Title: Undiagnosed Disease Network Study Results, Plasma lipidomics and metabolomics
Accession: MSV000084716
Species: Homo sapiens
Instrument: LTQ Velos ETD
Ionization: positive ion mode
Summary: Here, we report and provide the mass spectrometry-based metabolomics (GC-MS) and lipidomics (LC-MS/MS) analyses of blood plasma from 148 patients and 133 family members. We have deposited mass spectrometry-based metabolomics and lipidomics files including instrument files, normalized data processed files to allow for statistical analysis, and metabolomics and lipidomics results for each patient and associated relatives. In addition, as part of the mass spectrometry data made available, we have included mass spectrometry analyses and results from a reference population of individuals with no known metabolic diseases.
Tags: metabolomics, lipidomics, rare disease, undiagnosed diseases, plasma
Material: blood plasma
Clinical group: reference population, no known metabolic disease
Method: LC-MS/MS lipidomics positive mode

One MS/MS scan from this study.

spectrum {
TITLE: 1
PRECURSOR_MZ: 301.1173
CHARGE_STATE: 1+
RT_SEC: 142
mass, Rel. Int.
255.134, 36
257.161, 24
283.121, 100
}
Ion formula C16H17N2O4+; adduct and structure open. A better scan would help confirm this. Some main peaks are unassigned, so the spectrum may be mixed.
